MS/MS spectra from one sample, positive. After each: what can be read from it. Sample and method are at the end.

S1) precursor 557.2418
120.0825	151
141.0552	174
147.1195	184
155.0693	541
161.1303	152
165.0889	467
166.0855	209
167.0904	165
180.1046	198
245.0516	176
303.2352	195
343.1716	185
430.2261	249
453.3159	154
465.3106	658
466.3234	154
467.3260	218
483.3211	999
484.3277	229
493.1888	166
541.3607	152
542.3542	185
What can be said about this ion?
By mass alone: 141.0552 C7H9O3+. tR 6.8 min.

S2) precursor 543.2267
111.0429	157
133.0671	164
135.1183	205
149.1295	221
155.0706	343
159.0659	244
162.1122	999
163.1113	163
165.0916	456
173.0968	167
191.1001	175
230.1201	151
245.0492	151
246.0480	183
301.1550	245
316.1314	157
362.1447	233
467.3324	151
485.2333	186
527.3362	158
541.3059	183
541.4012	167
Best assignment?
By mass alone: 165.0916 C10H13O2+, 155.0706 C8H11O3+. tR 7.6 min.

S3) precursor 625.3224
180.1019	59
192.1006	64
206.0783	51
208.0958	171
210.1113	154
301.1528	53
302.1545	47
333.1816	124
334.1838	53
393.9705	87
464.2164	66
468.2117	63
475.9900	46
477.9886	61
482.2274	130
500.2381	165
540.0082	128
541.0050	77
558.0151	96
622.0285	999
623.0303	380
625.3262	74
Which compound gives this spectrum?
Best ion formula, uncertain: C33H45N4O8+. This ion alone may not settle the call. Some main peaks are unassigned, so the spectrum may be mixed. tR 6.5 min.

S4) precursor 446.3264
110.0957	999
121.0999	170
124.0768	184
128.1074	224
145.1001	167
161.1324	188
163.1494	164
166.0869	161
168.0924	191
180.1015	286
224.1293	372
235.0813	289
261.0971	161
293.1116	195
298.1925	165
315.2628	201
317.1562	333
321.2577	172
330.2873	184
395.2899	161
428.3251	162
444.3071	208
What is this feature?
Best ion formula, uncertain: C27H44NO4+. tR 6.5 min.

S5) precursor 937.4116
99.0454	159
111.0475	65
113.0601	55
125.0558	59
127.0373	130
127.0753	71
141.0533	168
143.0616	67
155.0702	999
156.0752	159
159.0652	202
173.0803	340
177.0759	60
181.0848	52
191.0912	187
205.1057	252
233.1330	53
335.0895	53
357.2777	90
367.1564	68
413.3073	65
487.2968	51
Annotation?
By mass alone: 155.0702 C8H11O3+, 127.0753 C7H11O2+, 113.0601 C6H9O2+. tR 7.6 min.

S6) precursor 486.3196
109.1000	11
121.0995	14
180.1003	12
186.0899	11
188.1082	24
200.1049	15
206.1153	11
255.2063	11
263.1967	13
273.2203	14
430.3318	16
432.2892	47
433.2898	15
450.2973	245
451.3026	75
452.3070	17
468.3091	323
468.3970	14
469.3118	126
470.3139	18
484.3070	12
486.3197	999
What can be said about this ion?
Best ion formula, uncertain: C29H44NO5+. A better scan would help confirm this. tR 6.3 min.
Structure candidates for C29H43NO5 [M+H]+, most likely first: CC12CCC3C(CCC4(O)CC(O)CCC34C=NC3CCCCC3)C1(O)CCC2C1=CC(=O)OC1, p=0.17 | other, p=0.83
Peak formulas, by exact mass: 273.2203 = C19H29O+ | 430.3318 = C27H44NO3+ | 432.2892 = C29H38NO2+ | 450.2973 = C29H40NO3+ | 468.3091 = C29H42NO4+ | 486.3197 = precursor

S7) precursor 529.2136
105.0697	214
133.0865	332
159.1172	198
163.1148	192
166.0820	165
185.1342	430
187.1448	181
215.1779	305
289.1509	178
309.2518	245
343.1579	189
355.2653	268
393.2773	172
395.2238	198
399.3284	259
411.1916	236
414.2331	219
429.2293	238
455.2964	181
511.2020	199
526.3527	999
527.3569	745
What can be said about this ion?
Mass differences fit H2O to 511.2020. By mass alone: 159.1172 C12H15+, 133.0865 C6H13O3+, 105.0697 C8H9+. tR 6.7 min.

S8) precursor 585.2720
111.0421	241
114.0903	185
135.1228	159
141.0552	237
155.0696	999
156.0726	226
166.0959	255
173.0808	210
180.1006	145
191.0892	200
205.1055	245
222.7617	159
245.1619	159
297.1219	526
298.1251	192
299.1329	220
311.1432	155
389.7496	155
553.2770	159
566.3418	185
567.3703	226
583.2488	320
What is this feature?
By mass alone: 141.0552 C7H9O3+. tR 7.1 min.

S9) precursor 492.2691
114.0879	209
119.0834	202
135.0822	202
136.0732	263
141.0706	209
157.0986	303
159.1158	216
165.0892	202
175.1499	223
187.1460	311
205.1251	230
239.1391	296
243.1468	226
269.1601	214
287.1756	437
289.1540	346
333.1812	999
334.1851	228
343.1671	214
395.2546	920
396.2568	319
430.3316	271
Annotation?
By mass alone: 159.1158 C12H15+, 141.0706 C11H9+. tR 6.7 min.

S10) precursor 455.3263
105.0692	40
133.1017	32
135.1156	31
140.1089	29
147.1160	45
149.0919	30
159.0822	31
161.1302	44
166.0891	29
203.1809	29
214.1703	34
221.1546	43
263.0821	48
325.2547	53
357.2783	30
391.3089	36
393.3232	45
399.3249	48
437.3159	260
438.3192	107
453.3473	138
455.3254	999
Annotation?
Best ion formula, uncertain: C28H43N2O3+. tR 7.4 min.
Peak formulas, by exact mass: 105.0692 = C8H9+ | 133.1017 = C10H13+ | 135.1156 = C10H15+ | 147.1160 = C11H15+ | 149.0919 = C5H13N2O3+ | 214.1703 = C16H22+• | 221.1546 = C14H21O2+ | 357.2783 = C24H37O2+ | 391.3089 = C27H39N2+ | 399.3249 = C27H43O2+ | 437.3159 = C28H41N2O2+ | 455.3254 = precursor

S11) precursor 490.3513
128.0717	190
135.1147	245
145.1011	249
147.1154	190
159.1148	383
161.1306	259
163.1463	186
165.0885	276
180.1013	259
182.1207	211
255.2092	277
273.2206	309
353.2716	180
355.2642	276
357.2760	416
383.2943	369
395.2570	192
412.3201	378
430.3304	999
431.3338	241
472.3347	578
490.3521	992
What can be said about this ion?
Best ion formula, uncertain: C29H48NO5+. tR 6.8 min.

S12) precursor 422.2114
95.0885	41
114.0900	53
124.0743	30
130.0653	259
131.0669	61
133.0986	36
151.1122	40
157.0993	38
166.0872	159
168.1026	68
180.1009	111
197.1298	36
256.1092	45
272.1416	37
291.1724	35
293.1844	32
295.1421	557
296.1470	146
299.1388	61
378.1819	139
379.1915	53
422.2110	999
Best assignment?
By mass alone: 168.1026 C9H14NO2+, 151.1122 C10H15O+, 130.0653 C9H8N+. tR 7.1 min.

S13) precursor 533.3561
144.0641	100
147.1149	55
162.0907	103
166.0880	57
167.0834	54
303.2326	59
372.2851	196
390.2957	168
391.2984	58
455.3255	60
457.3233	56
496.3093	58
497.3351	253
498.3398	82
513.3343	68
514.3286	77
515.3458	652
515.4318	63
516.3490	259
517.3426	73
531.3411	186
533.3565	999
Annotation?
Mass differences fit H2O to 515.3458, 2 H2O to 497.3351. tR 6.5 min.

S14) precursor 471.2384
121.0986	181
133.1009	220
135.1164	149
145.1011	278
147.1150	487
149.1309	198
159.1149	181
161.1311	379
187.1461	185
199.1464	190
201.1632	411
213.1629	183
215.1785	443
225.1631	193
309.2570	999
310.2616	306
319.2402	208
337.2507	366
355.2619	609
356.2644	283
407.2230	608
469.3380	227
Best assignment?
Best ion formula, uncertain: C24H39O7S+. A better scan would help confirm this. tR 6.4 min.

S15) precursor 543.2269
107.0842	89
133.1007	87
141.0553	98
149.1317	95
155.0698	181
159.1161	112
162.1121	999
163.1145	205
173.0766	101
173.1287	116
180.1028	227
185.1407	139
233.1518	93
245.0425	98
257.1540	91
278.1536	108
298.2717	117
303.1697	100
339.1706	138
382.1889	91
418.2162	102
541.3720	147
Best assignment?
By mass alone: 159.1161 C12H15+, 149.1317 C11H17+, 141.0553 C7H9O3+, 133.1007 C10H13+. tR 7.1 min.

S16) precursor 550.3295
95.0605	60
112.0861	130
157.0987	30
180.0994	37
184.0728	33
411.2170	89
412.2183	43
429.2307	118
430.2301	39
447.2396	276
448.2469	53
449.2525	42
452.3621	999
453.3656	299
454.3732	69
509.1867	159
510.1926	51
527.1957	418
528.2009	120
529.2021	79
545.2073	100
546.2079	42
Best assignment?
By mass alone: 112.0861 C5H10N3+, 95.0605 C5H7N2+. tR 6.6 min.

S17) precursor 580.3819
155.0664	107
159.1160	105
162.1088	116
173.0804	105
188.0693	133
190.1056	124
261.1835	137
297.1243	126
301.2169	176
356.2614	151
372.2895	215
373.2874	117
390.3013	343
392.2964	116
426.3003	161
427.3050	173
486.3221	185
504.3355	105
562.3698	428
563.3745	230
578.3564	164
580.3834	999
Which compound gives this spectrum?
Mass differences fit H2O to 562.3698. By mass alone: 159.1160 C12H15+. tR 7.1 min.

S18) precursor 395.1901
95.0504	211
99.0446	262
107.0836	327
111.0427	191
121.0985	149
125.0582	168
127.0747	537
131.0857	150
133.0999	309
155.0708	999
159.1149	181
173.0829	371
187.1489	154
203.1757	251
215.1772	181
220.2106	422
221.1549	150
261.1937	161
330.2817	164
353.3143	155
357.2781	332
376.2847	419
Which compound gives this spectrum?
By mass alone: 155.0708 C8H11O3+, 131.0857 C10H11+, 99.0446 C5H7O2+. tR 7.2 min.

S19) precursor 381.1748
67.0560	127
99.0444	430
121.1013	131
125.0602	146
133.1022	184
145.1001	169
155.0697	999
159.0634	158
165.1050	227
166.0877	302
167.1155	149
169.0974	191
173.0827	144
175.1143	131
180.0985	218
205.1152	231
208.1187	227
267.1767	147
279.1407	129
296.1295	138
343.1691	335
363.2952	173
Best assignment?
By mass alone: 145.1001 C11H13+, 125.0602 C7H9O2+, 121.1013 C9H13+, 99.0444 C5H7O2+. tR 7.2 min.

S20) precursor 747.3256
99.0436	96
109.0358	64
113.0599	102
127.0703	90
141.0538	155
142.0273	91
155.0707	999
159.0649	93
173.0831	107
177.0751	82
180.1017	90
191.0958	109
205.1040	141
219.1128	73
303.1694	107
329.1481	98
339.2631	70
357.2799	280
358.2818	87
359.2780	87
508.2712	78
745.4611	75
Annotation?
By mass alone: 155.0707 C8H11O3+, 113.0599 C6H9O2+. tR 7.1 min.

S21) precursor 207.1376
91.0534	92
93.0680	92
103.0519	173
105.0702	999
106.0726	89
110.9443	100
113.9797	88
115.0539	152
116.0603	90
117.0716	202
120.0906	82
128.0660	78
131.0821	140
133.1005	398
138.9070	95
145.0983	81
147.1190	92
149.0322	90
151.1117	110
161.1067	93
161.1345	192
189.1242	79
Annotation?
C13H19O2+; most likely C13H18O2 as [M+H]+. No structure assigned. tR 7.0 min.
Peak formulas, by exact mass: 91.0534 = C7H7+ | 105.0702 = C8H9+ | 133.1005 = C10H13+ | 151.1117 = C10H15O+

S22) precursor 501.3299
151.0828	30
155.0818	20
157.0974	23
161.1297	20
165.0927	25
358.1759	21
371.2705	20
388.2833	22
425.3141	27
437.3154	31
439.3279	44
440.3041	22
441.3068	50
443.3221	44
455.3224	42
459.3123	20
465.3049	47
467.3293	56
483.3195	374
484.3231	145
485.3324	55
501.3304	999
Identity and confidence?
Best ion formula, uncertain: C27H46N2NaO5+. tR 6.4 min.
Peak formulas, by exact mass: 155.0818 = C7H11N2O2+ | 157.0974 = C7H13N2O2+ | 437.3154 = C26H42N2NaO2+ | 439.3279 = C26H44N2NaO2+ | 441.3068 = C25H42N2NaO3+ | 443.3221 = C25H44N2NaO3+ | 455.3224 = C26H44N2NaO3+ | 483.3195 = C27H44N2NaO4+ | 501.3304 = precursor

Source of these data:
Listed for the study as a whole: Homo sapiens, Rattus norvegicus
Instrument: maXis
Preparation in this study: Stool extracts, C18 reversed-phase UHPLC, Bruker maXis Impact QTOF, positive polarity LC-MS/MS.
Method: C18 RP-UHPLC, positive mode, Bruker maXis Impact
Material: stool
Dataset: Global Stool Dataset - C18-LC-MS/MS Positive polarity
Keywords: Stool
